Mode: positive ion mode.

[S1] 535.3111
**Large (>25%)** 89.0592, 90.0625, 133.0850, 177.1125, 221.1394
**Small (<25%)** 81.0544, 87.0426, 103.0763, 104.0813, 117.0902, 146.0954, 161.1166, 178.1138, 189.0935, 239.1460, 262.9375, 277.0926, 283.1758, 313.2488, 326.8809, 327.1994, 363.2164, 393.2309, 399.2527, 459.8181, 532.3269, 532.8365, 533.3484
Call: Small ions: 104.0813 C3H10N3O+, 89.0592 C4H9O2+, 87.0426 C4H7O2+. Commonly read as 89.0592 (polyethylene glycol unit), though other structures fit. Tentative formulas, best first: C26H47O11+ (67% of fragment height). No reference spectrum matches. Eluted at 5.1 min.

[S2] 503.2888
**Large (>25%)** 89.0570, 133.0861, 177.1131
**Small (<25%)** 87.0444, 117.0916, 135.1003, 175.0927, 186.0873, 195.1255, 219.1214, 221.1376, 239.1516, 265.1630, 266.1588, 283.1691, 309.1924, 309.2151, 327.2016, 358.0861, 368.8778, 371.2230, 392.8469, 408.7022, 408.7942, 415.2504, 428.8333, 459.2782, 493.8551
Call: Small ions: 135.1003 C6H15O3+, 87.0444 C4H7O2+. Formula: undetermined. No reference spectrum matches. Eluted at 2.8 min.

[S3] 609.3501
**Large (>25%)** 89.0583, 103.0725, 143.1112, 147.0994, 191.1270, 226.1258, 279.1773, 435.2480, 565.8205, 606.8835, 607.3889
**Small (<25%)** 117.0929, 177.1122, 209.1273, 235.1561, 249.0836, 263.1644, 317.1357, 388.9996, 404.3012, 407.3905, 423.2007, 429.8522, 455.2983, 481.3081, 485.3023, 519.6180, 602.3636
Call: Small ions: 117.0929 C6H13O2+, 89.0583 C4H9O2+. Commonly read as 89.0583 (polyethylene glycol unit), though other structures fit. Formula: undetermined. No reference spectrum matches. Eluted at 4.7 min.

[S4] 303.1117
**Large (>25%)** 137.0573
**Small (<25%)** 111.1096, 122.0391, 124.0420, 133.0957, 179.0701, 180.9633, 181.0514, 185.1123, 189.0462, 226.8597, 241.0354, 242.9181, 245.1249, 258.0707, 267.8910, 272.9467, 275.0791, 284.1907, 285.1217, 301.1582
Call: Losses from the precursor: C2H4 to 275.0791. Small ions: 133.0957 C5H13N2O2+. Formula: undetermined. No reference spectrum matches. Eluted at 2.2 min.

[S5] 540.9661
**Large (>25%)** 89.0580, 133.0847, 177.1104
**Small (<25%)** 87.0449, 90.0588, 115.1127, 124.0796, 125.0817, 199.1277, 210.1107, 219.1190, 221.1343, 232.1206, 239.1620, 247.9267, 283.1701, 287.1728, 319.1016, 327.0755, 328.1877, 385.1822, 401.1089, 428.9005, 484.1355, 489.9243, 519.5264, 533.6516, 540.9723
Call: Small ions: 89.0580 C4H9O2+, 87.0449 C4H7O2+. Commonly read as 89.0580 (polyethylene glycol unit), though other structures fit. Formula: undetermined. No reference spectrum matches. Eluted at 3.8 min.

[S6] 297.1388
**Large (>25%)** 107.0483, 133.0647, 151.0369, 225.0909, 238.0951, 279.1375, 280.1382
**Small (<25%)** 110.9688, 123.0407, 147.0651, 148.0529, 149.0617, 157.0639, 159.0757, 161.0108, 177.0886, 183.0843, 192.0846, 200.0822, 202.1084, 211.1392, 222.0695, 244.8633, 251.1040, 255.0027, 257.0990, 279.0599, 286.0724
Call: Losses from the precursor: C3H2O3 to 211.1392. Formula: undetermined. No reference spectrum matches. Eluted at 3.3 min.

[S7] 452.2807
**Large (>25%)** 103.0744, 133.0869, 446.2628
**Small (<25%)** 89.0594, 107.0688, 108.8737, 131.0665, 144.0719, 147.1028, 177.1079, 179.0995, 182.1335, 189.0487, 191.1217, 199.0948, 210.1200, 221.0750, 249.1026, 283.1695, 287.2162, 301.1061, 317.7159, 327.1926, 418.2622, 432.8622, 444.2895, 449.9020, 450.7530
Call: Best ion formula, uncertain: C21H43NO7P+. The call may need more than this one scan. Eluted at 3.5 min.
Assigned peaks: 89.0594: C4H9O2+; 103.0744: C5H11O2+; 107.0688: C4H11O3+; 133.0869: C6H13O3+; 147.1028: C7H15O3+; 199.0948: C10H15O4+; 283.1695: C12H28O5P+; 327.1926: C14H32O6P+

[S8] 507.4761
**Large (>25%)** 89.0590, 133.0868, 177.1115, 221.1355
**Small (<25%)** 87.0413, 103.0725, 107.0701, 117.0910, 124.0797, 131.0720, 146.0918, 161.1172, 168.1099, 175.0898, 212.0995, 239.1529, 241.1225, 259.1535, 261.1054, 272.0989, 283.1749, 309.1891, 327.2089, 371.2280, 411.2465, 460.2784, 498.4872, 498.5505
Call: Small ions: 107.0701 C4H11O3+, 89.0590 C4H9O2+. Commonly read as 89.0590 (polyethylene glycol unit), though other structures fit. Formula: undetermined. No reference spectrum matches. Eluted at 5.0 min.

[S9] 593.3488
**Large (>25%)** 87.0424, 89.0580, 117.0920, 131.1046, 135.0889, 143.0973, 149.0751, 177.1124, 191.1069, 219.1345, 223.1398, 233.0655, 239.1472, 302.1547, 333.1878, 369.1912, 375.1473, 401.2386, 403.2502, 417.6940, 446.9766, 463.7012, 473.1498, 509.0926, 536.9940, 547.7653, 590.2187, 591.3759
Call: Small ions: 89.0580 C4H9O2+, 87.0424 C4H7O2+. Commonly read as 89.0580 (polyethylene glycol unit), though other structures fit. Formula: undetermined. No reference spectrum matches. Eluted at 5.5 min.

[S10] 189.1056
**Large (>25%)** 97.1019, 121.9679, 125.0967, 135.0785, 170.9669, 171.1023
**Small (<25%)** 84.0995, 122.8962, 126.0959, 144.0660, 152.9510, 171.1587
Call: Small ions: 97.1019 C7H13+. Formula: undetermined. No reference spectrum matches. Eluted at 3.1 min.

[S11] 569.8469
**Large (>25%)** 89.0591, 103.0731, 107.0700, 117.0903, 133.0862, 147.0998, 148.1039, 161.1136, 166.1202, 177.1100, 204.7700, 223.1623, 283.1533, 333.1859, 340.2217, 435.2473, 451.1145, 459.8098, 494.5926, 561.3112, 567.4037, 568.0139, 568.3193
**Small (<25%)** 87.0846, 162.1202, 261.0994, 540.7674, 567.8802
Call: Small ions: 107.0700 C4H11O3+, 89.0591 C4H9O2+. Commonly read as 89.0591 (polyethylene glycol unit), though other structures fit. Formula: undetermined. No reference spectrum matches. Eluted at 4.9 min.

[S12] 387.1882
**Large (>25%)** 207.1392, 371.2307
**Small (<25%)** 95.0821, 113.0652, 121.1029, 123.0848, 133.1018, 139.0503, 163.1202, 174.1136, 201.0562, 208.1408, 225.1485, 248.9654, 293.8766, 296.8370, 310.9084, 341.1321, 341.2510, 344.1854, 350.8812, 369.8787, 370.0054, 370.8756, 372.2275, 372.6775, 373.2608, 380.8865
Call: Losses from the precursor: HNCO to 344.1854. Small ions: 121.1029 C9H13+. Formula: undetermined. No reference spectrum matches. Eluted at 2.4 min.

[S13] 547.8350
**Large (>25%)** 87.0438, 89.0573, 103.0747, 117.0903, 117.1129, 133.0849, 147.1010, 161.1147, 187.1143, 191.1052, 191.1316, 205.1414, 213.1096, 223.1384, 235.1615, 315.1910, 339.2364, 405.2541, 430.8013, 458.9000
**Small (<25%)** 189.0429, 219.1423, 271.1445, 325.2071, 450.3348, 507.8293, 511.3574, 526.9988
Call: Small ions: 117.1129 C4H13N4+, 87.0438 C4H7O2+. Formula: undetermined. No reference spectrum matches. Eluted at 4.9 min.

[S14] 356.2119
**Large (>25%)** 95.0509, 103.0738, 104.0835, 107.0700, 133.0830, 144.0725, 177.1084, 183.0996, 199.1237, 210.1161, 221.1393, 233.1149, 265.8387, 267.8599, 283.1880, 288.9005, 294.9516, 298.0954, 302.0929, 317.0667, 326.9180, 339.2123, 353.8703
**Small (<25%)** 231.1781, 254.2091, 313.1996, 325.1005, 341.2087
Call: Small ions: 107.0700 C4H11O3+, 104.0835 C3H10N3O+, 95.0509 C6H7O+. Formula: undetermined. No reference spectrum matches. Eluted at 3.3 min.

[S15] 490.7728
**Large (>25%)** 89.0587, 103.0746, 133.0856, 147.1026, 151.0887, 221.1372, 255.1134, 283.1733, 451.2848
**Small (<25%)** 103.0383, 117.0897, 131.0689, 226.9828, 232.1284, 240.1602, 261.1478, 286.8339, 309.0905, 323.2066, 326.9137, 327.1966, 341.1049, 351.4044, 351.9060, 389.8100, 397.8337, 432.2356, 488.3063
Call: Small ions: 103.0383 C4H7O3+, 89.0587 C4H9O2+. Commonly read as 89.0587 (polyethylene glycol unit), though other structures fit. Formula: undetermined. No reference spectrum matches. Eluted at 3.6 min.

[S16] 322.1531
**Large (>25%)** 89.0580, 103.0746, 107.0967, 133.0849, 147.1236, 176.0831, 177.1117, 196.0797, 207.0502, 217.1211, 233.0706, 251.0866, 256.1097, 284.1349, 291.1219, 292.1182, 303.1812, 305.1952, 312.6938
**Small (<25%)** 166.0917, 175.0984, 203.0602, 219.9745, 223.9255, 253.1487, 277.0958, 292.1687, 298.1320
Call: Losses from the precursor: C2H7N to 277.0958. Small ions: 147.1236 C5H15N4O+, 89.0580 C4H9O2+. Commonly read as 89.0580 (polyethylene glycol unit), though other structures fit. Formula: undetermined. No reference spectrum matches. Eluted at 3.2 min.

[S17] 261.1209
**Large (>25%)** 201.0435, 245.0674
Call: Best ion formula, uncertain: C12H18N2NaO3+. Another ion of the same compound would help confirm this. Eluted at 1.7 min.

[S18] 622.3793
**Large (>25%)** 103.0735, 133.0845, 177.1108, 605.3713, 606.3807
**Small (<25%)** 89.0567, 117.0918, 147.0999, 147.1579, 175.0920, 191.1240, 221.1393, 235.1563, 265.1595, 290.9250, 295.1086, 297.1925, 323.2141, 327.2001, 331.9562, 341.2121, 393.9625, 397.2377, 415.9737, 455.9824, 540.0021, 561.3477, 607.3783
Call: Best ion formula, uncertain: C30H56NO12+. Eluted at 3.2 min.
Assigned peaks: 117.0918: C6H13O2+; 133.0845: C6H13O3+; 147.0999: C7H15O3+; 177.1108: C8H17O4+; 221.1393: C10H21O5+; 265.1595: C19H21O+; 297.1925: C13H29O7+; 327.2001: C14H31O8+

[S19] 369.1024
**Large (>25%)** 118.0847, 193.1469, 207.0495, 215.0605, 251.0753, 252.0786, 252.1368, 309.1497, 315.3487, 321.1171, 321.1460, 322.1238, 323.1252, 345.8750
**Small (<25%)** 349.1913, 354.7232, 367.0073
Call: Losses from the precursor: C6H10O5 to 207.0495. Small ions: 118.0847 C5H12NO2+. Formula: undetermined. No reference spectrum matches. Eluted at 2.1 min.

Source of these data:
Organism: Homo sapiens
Acquired on: maXis
Study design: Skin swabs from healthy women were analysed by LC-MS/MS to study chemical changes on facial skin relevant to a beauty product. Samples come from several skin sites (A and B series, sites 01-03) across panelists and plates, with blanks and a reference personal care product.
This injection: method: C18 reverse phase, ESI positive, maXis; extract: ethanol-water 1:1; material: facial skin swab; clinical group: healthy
Title: Shiseido skin samples
MassIVE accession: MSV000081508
